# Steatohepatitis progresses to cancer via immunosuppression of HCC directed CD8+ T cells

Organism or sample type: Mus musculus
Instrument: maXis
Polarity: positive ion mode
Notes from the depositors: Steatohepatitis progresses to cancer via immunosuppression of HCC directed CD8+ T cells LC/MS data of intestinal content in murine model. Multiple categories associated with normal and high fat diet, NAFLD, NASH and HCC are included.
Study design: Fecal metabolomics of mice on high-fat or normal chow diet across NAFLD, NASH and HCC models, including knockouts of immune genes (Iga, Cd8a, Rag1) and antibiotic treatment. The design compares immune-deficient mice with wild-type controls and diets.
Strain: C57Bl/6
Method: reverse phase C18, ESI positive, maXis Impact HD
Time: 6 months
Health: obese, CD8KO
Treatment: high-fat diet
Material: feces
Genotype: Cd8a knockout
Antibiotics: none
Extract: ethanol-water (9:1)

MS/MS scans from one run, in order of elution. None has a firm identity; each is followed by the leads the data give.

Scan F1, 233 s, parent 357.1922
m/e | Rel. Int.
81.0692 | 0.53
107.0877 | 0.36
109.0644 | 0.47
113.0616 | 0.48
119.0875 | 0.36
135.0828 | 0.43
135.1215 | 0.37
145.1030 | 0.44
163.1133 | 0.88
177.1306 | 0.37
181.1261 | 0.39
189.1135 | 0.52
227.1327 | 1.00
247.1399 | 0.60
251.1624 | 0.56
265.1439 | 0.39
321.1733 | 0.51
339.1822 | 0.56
Best ion formula, uncertain: C18H29O7+. This ion alone may not settle the call.

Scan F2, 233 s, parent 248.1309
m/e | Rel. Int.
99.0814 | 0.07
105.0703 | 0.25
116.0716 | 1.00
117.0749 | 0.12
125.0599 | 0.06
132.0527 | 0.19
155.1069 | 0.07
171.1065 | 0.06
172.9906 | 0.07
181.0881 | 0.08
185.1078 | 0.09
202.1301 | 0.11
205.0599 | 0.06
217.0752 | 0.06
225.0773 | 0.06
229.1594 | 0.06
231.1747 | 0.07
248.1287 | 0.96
Likely formula C14H17NO3 ([M+H]+, ion C14H18NO3+). This scan alone may not settle the call. Estimated probability 0.72.
Candidates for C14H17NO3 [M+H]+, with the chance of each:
  1-(3-phenylpropanoyl)pyrrolidine-2-carboxylic acid, O=C(O)C1CCCN1C(=O)CCc1ccccc1 (9%)
  1-[2-(4-methylphenyl)acetyl]pyrrolidine-2-carboxylic acid, Cc1ccc(CC(=O)N2CCCC2C(=O)O)cc1 (in silico) (5%)
  none of these (86%)
Peak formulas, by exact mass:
  m/z 99.0814 C6H11O+
  m/z 105.0703 C8H9+
  m/z 116.0716 C5H10NO2+
  m/z 125.0599 C7H9O2+
  m/z 155.1069 C9H15O2+ loss of C5H3NO
  m/z 181.0881 C10H13O3+ loss of C4H5N
  m/z 248.1287 C14H18NO3+ (precursor)

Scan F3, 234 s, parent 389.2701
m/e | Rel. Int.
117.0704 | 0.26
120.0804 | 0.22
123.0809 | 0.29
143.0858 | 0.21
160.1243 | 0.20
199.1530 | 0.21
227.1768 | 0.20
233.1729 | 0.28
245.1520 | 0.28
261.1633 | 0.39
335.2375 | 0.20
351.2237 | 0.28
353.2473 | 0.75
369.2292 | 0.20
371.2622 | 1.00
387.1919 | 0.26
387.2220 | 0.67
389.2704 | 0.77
Precursor loses H2O to 371.2622, 2 H2O to 353.2473, 3 H2O to 335.2375. No formula scored well. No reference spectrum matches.

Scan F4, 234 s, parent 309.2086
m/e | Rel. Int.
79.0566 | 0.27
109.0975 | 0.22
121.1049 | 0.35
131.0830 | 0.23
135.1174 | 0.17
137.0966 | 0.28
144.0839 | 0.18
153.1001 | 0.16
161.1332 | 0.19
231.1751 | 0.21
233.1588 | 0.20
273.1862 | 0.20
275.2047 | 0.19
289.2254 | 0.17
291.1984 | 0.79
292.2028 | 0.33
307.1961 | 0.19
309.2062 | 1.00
Best ion formula, uncertain: C18H29O4+.

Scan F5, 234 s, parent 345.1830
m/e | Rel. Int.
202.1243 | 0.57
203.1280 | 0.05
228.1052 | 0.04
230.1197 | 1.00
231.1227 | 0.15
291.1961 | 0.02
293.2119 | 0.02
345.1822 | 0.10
Likely formula C19H24N2O4 ([M+H]+, ion C19H25N2O4+). Estimated probability 0.74.
Candidates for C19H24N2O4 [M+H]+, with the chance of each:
  CC(C)C(NC(=O)C=Cc1ccccc1)C(=O)N1CCCC1C(=O)O (16%)
  O=C(O)C1CCCN1C(=O)C1CCCN1C(=O)CCc1ccccc1 (in silico) (7%)
  none of these (77%)
Peak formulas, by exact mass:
  m/z 202.1243 C13H16NO+
  m/z 230.1197 C14H16NO2+
  m/z 345.1822 C19H25N2O4+ (precursor)

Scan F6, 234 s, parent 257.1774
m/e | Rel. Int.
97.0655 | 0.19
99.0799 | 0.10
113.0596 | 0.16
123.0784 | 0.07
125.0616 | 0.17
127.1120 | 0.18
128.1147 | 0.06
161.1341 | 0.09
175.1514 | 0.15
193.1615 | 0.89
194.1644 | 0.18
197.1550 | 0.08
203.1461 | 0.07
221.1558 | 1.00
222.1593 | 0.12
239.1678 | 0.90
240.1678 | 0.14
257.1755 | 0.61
Likely formula C14H24O4 ([M+H]+, ion C14H25O4+). Estimated probability 0.86.
Peak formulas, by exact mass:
  m/z 97.0655 C6H9O+
  m/z 99.0799 C6H11O+
  m/z 113.0596 C6H9O2+
  m/z 125.0616 C7H9O2+
  m/z 127.1120 C8H15O+
  m/z 161.1341 C12H17+ loss of C2H8O4
  m/z 193.1615 C13H21O+ loss of CH2O2 + H2O
  m/z 197.1550 C12H21O2+ loss of C2H4O2
  m/z 203.1461 C14H19O+ loss of 3 H2O
  m/z 221.1558 C14H21O2+ loss of 2 H2O
  m/z 239.1678 C14H23O3+ loss of H2O
  m/z 257.1755 C14H25O4+ (precursor)

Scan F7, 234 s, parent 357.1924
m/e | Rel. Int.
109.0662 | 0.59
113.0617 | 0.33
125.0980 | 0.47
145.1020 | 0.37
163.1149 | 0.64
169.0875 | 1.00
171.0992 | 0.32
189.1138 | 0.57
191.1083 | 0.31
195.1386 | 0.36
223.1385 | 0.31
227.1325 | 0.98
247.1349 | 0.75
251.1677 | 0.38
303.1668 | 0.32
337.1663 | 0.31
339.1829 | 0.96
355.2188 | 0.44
Precursor loses H2O to 339.1829, C6H10O5 to 195.1386. Low-mass fragments fit 145.1020 C11H13+, 125.0980 C8H13O+, 113.0617 C6H9O2+. Tentative formulas, best first: C19H25N4O3+ (81% of fragment height). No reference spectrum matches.

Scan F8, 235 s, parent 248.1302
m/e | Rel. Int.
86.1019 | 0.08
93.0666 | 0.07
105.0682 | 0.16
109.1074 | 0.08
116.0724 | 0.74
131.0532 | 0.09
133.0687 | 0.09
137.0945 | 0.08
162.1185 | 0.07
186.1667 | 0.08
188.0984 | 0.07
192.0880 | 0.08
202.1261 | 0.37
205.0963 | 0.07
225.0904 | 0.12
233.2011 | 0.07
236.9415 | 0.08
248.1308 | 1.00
Best ion formula, uncertain: C14H18NO3+.

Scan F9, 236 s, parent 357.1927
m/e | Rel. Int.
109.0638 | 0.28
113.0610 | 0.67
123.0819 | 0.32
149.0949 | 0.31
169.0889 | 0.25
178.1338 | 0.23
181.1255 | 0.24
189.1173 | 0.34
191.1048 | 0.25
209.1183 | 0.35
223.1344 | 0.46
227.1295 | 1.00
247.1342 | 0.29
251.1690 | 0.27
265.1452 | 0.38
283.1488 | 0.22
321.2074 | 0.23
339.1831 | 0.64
Best ion formula, uncertain: C18H29O7+. This spectrum alone may not be enough to confirm it. Estimated probability 0.67.
Peak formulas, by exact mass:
  m/z 109.0638 C7H9O+
  m/z 113.0610 C6H9O2+
  m/z 123.0819 C8H11O+
  m/z 209.1183 C12H17O3+
  m/z 223.1344 C13H19O3+
  m/z 227.1295 C12H19O4+
  m/z 247.1342 C15H19O3+
  m/z 265.1452 C15H21O4+ loss of C3H8O3
  m/z 339.1831 C18H27O6+ loss of H2O

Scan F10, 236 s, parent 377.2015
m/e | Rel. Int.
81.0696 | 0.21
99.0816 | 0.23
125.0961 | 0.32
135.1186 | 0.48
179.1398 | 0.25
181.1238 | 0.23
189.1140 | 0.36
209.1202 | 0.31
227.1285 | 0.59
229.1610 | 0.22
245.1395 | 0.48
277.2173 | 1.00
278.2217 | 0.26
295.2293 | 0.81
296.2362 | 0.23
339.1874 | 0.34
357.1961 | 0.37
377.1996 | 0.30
Precursor loses HF to 357.1961. Low-mass fragments fit 135.1186 C10H15+. No formula scored well. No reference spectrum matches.

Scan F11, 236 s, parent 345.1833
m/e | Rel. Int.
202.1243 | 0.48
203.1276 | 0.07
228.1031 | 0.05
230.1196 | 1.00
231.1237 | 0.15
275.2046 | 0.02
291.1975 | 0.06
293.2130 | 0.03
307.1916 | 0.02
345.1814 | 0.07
Likely formula C19H24N2O4 ([M+H]+, ion C19H25N2O4+). Estimated probability 0.74.
Candidates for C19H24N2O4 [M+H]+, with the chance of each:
  CC(C)C(NC(=O)C=Cc1ccccc1)C(=O)N1CCCC1C(=O)O (16%)
  O=C(O)C1CCCN1C(=O)C1CCCN1C(=O)CCc1ccccc1 (in silico) (7%)
  none of these (77%)
Peak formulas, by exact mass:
  m/z 202.1243 C13H16NO+
  m/z 228.1031 C14H14NO2+
  m/z 230.1196 C14H16NO2+
  m/z 345.1814 C19H25N2O4+ (precursor)

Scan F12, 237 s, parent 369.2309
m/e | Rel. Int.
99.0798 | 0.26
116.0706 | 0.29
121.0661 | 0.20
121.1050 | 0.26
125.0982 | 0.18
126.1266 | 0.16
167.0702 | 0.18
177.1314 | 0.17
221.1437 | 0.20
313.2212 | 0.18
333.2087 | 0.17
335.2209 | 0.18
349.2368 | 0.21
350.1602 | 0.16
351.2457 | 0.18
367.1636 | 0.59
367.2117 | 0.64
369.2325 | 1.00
Best ion formula, uncertain: C20H33O6+. This ion alone may not settle the call.

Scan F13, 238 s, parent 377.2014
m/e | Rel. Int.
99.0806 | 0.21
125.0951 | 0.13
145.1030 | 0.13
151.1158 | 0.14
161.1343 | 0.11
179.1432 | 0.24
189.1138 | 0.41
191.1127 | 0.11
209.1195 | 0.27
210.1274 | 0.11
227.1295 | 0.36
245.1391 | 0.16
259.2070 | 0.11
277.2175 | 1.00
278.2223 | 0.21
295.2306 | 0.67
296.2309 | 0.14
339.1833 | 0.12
Low-mass fragments fit 145.1030 C11H13+. No formula scored well. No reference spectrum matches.

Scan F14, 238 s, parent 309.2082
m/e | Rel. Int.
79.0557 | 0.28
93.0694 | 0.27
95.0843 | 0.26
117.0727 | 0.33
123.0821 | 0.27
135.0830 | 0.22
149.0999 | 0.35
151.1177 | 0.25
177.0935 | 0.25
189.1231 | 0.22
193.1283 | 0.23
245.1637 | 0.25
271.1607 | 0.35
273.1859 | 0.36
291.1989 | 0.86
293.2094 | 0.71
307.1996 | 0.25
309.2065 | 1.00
Best ion formula, uncertain: C18H29O4+.

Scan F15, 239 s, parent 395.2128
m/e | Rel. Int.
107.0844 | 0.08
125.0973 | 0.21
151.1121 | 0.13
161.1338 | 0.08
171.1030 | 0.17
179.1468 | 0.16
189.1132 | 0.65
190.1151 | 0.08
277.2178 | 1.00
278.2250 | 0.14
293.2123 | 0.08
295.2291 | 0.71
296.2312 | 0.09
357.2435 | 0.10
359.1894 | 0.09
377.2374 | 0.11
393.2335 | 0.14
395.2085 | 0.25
Low-mass fragments fit 161.1338 C12H17+. No formula scored well. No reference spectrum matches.

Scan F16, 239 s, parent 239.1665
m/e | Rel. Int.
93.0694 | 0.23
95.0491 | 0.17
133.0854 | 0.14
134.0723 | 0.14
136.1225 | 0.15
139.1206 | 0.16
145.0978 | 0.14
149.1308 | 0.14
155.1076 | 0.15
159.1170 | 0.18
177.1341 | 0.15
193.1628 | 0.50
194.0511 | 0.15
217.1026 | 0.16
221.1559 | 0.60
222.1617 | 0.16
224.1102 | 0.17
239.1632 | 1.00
Best ion formula, uncertain: C14H23O3+.

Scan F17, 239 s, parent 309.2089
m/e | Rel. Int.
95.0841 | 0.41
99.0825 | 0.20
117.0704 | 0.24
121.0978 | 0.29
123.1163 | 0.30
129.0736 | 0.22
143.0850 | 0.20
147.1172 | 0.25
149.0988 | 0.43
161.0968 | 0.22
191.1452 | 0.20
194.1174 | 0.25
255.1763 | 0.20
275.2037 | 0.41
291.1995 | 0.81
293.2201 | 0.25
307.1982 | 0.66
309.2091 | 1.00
Best ion formula, uncertain: C18H29O4+.

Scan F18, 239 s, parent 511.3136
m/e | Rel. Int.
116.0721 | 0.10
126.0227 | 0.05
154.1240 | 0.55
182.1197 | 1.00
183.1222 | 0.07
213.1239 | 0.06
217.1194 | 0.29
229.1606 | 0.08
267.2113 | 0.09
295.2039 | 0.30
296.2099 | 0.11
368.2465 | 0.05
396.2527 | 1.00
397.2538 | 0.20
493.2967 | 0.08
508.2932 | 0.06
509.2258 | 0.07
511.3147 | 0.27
Likely formula C25H42N4O7 ([M+H]+, ion C25H43N4O7+). Likely class: Polypeptides. Estimated probability 0.88.
Peak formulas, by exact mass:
  m/z 116.0721 C5H10NO2+
  m/z 154.1240 C9H16NO+
  m/z 182.1197 C10H16NO2+
  m/z 213.1239 C10H17N2O3+
  m/z 217.1194 C9H17N2O4+
  m/z 229.1606 C16H21O+
  m/z 267.2113 C20H27+
  m/z 295.2039 C16H27N2O3+
  m/z 368.2465 C20H34NO5+
  m/z 396.2527 C20H34N3O5+
  m/z 511.3147 C25H43N4O7+ (precursor)

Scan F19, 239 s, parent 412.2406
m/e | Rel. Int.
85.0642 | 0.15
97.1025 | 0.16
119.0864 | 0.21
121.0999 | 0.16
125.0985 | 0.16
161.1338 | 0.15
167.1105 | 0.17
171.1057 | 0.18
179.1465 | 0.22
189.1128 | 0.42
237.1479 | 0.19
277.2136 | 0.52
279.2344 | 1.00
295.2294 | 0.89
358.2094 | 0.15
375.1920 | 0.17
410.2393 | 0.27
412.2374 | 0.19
Precursor loses 3 H2O to 358.2094. Low-mass fragments fit 161.1338 C12H17+, 119.0864 C9H11+, 97.1025 C7H13+. No formula scored well. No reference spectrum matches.

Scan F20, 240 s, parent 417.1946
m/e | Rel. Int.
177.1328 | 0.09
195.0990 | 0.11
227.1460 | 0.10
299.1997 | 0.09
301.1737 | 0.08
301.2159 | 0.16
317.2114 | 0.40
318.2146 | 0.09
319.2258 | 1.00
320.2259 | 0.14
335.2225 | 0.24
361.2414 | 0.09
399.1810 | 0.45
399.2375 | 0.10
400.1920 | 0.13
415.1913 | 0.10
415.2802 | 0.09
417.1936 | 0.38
Best ion formula, uncertain: C20H33O7S+. This scan alone may not settle the call. Estimated probability 0.77.
Peak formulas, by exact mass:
  m/z 177.1328 C9H21OS+
  m/z 317.2114 C20H29O3+ loss of H4O4S
  m/z 319.2258 C20H31O3+ loss of H2O4S
  m/z 335.2225 C20H31O4+ loss of H2O3S
  m/z 417.1936 C20H33O7S+ (precursor)

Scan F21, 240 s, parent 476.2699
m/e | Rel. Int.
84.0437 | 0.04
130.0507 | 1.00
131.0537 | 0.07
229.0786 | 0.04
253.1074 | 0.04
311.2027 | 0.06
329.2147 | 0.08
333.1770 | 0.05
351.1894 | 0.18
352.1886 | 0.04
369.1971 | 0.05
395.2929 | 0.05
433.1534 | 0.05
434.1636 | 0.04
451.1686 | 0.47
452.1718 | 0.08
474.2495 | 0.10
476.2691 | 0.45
Best ion formula, uncertain: C23H42NO7S+. Likely class: Carboxylic acids and derivatives. Estimated probability 0.65.
Peak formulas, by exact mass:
  m/z 130.0507 C5H8NO3+
  m/z 333.1770 C16H29O5S+
  m/z 369.1971 C16H33O7S+
  m/z 476.2691 C23H42NO7S+ (precursor)

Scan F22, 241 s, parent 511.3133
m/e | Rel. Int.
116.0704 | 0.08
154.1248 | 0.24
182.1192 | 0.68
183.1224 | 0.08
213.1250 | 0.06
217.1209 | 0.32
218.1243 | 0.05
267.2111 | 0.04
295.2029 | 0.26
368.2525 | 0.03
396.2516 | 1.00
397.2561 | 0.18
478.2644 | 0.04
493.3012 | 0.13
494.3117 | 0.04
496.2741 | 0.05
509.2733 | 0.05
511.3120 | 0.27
Likely formula C25H42N4O7 ([M+H]+, ion C25H43N4O7+). Estimated probability 0.88.
Peak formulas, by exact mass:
  m/z 116.0704 C5H10NO2+
  m/z 154.1248 C9H16NO+
  m/z 182.1192 C10H16NO2+
  m/z 213.1250 C10H17N2O3+
  m/z 217.1209 C9H17N2O4+
  m/z 267.2111 C20H27+
  m/z 295.2029 C16H27N2O3+
  m/z 396.2516 C20H34N3O5+
  m/z 493.3012 C25H41N4O6+ loss of H2O
  m/z 511.3120 C25H43N4O7+ (precursor)

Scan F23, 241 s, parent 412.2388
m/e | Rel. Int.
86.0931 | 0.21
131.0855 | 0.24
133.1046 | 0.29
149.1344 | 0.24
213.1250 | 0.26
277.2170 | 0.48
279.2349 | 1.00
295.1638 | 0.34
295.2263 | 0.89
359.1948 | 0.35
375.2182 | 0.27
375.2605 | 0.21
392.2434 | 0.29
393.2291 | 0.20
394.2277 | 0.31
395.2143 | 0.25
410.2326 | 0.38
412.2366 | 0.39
Precursor loses NH3 to 395.2143, H2O to 394.2277. Low-mass fragments fit 149.1344 C11H17+. No formula scored well. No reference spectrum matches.

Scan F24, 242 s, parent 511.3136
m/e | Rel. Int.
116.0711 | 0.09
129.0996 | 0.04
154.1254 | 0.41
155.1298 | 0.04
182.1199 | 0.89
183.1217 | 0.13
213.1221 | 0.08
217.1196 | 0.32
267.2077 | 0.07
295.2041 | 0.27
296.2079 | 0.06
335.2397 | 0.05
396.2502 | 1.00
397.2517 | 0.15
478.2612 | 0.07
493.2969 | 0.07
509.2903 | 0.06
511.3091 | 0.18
Likely formula C25H42N4O7 ([M+H]+, ion C25H43N4O7+). Estimated probability 0.88.
Peak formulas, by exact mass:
  m/z 116.0711 C5H10NO2+
  m/z 182.1199 C10H16NO2+
  m/z 213.1221 C5H17N4O5+
  m/z 217.1196 C9H17N2O4+
  m/z 267.2077 C15H27N2O2+
  m/z 295.2041 C16H27N2O3+
  m/z 396.2502 C20H34N3O5+

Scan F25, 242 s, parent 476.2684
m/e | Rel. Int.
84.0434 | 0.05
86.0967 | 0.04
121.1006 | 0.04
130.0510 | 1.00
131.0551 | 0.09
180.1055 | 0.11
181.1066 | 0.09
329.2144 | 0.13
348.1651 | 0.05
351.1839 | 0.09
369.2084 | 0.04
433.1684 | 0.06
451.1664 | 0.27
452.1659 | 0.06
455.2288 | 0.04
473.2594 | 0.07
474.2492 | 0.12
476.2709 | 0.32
Best ion formula, uncertain: C23H42NO7S+. Estimated probability 0.65.
Peak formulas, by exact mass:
  m/z 84.0434 C4H6NO+
  m/z 130.0510 C5H8NO3+
  m/z 180.1055 C7H18NO2S+
  m/z 351.1839 C16H31O6S+
  m/z 369.2084 C20H33O4S+
  m/z 476.2709 C23H42NO7S+ (precursor)
